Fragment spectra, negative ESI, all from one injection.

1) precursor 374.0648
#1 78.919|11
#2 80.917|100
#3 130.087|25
Reads as inorganic or metal-containing ion. Estimated probability 0.65. CE 50.

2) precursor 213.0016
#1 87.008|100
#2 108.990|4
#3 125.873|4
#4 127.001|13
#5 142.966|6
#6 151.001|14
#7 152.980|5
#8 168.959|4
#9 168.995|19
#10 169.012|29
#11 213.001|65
Neutral losses: CO2 to 169.012, C3H2O3 to 127.001. Low-mass fragments fit 87.008 C3H3O3-. No formula scored well. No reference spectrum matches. CE 10.

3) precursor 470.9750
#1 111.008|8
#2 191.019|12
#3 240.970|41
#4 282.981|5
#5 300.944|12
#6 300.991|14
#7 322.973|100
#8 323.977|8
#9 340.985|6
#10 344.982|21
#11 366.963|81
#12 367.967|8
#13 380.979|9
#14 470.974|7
Reads as inorganic or metal-containing ion. Estimated probability 0.65. CE 30.

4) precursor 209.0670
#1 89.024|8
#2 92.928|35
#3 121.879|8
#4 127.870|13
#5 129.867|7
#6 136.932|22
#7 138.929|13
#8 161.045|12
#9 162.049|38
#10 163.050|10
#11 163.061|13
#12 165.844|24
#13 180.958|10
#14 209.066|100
Tentative composition C7H13O7-. CE 10.

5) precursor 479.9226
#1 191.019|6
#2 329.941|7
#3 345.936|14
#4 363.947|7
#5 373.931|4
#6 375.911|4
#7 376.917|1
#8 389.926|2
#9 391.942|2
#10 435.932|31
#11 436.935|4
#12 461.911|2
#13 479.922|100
Reads as inorganic or metal-containing ion. Estimated probability 0.80. CE 10.

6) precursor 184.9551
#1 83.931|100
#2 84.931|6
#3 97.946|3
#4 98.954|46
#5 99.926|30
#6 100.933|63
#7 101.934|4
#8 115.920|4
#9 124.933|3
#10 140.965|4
Reads as inorganic or metal-containing ion. Estimated probability 0.65. CE 50.

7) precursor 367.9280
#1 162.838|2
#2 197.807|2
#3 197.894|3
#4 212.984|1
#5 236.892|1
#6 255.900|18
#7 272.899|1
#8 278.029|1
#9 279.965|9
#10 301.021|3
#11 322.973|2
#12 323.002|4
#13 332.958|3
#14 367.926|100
Reads as inorganic or metal-containing ion. Estimated probability 0.80. CE 10.

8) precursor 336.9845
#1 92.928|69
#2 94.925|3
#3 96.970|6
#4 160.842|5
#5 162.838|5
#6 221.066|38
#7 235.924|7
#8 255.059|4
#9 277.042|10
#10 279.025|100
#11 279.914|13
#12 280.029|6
Reads as inorganic or metal-containing ion. Estimated probability 0.65. CE 20.

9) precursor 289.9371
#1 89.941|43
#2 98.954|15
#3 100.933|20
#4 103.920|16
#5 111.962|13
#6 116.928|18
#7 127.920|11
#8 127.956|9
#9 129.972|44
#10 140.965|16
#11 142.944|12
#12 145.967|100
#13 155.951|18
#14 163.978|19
Reads as inorganic or metal-containing ion. Estimated probability 0.80. CE 50.

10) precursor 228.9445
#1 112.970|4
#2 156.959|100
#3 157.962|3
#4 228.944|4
Reads as inorganic or metal-containing ion. Estimated probability 0.80. CE 20.

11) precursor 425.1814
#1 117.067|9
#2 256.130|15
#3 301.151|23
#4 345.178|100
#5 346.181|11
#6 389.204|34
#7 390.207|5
Tentative composition C16H30ClN4O7-. Estimated probability 0.69. CE 25.
Annotated peaks: 389.204 C16H29N4O7- loss of HCl | 345.178 C14H25N4O6- loss of C2H5ClO | 301.151 C12H21N4O5- loss of C4H9ClO2 | 256.130 C11H18N3O4- loss of C5H12ClNO3 | 117.067 C4H9N2O2-

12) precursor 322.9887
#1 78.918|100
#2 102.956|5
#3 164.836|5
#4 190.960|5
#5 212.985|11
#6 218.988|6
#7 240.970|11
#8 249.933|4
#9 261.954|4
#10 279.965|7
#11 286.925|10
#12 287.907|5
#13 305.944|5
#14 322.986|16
Reads as inorganic or metal-containing ion. Estimated probability 0.65. CE 10.

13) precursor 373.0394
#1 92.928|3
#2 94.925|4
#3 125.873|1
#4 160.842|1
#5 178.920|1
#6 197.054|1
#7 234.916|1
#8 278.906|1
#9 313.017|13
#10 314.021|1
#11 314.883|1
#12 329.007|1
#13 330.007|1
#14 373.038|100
Neutral losses: C2H4O2 to 313.017. No formula scored well. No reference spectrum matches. CE 20.

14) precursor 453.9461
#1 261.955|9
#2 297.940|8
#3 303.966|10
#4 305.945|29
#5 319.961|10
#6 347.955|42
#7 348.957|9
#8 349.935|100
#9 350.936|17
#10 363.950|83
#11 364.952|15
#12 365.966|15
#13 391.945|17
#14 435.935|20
Reads as inorganic or metal-containing ion. Estimated probability 0.80. CE 25.

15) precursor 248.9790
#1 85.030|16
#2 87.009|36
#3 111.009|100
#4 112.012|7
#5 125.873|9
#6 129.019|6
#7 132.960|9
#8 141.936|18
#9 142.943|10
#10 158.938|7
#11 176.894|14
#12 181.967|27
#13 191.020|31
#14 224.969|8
Reads as inorganic or metal-containing ion. Estimated probability 0.65. CE 30.

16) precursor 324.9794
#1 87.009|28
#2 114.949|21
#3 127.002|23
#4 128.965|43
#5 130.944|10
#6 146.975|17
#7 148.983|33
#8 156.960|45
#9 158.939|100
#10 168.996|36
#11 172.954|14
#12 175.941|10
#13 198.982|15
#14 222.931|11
Reads as inorganic or metal-containing ion. Estimated probability 0.65. CE 50.

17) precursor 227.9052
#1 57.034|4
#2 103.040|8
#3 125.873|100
Reads as inorganic or metal-containing ion. Estimated probability 0.80. CE 50.

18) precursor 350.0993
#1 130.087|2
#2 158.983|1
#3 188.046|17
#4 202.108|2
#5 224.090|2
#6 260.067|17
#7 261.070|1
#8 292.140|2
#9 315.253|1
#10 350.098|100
Neutral losses: C6H10O5 to 188.046. Low-mass fragments fit 130.087 C6H12NO2-. No formula scored well. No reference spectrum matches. CE 10.

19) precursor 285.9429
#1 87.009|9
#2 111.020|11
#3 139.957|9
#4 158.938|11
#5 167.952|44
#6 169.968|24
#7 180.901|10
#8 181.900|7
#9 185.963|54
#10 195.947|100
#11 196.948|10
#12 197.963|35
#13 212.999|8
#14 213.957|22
Reads as inorganic or metal-containing ion. Estimated probability 0.80. CE 25.

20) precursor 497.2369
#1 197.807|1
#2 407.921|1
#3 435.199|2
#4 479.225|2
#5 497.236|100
C21H33N6O8-; most likely C21H34N6O8 as [M-H]-. No structure assigned. Class: Polypeptides. This scan alone may not settle the call. Estimated probability 0.93. CE 10.
Annotated peaks: 497.236 precursor | 479.225 C21H31N6O7- loss of H2O | 435.199 C19H27N6O6- loss of C2H6O2

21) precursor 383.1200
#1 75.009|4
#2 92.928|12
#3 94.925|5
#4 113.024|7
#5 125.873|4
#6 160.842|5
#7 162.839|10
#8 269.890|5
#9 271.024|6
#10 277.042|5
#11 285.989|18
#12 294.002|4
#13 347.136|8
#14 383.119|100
Low-mass fragments fit 113.024 C5H5O3-, 75.009 C2H3O3-. Commonly read as 113.024 (hexuronic acid or hexose fragment), though other structures fit. No formula scored well. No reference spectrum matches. CE 20.

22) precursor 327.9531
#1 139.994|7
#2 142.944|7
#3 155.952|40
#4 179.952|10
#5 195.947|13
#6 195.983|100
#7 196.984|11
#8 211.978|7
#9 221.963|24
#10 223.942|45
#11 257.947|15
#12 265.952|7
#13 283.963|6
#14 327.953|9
Reads as inorganic or metal-containing ion. Estimated probability 0.80. CE 20.

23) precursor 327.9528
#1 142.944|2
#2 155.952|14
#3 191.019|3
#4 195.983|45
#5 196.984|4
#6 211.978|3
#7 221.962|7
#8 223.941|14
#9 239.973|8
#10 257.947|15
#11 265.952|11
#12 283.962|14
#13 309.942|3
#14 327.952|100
Reads as inorganic or metal-containing ion. Estimated probability 0.80. CE 10.

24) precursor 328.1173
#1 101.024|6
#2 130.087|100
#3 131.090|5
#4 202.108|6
Tentative composition C12H23ClNO7-. Estimated probability 0.52. CE 30.
Annotated peaks: 202.108 C9H16NO4- loss of C3H7ClO3 | 130.087 C6H12NO2- loss of C6H11ClO5 | 101.024 C4H5O3-

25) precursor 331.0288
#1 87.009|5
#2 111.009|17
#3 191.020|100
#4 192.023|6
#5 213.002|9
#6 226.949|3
Low-mass fragments fit 111.009 C5H3O3-, 87.009 C3H3O3-. No formula scored well. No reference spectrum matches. CE 20.

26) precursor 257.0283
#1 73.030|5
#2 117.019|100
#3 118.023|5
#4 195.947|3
C8H10NaO8-; most likely C7H10O6 as [M-H+HCOONa]-. No structure assigned. Another ion of the same compound would help confirm this. Estimated probability 0.70. CE 20.
Annotated peaks: 117.019 C4H5O4- loss of C4H5NaO4 | 73.030 C3H5O2- loss of C5H5NaO6

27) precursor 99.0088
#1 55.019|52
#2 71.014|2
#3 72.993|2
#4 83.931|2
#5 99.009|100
C4H3O3-; most likely C4H4O3 as [M-H]-. No structure assigned. Estimated probability 0.86. CE 20.
Structure candidates for C4H4O3 [M-H]-, most likely first: Succinic anhydride, O=C1CCC(=O)O1, p=0.37 | 2-hydroxybut-3-ynoic acid, C#CC(O)C(=O)O, p=0.12 | other, p=0.51
Annotated peaks: 99.009 precursor | 71.014 C3H3O2- loss of CO | 55.019 C3H3O- loss of CO2

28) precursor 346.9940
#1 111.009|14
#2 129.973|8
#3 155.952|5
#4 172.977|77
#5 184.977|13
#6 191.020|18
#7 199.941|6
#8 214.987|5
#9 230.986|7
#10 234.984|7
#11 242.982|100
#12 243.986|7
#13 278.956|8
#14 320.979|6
Reads as inorganic or metal-containing ion. Estimated probability 0.65. CE 25.

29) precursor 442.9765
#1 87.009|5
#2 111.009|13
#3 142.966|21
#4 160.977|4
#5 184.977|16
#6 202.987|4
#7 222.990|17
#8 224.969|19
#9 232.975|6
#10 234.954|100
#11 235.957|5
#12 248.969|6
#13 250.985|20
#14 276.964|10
Reads as inorganic or metal-containing ion. Estimated probability 0.65. CE 50.

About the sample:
Source given for the study: Homo sapiens
Project: Recurrent unidentified spectra of human plasma (consensus spectra)
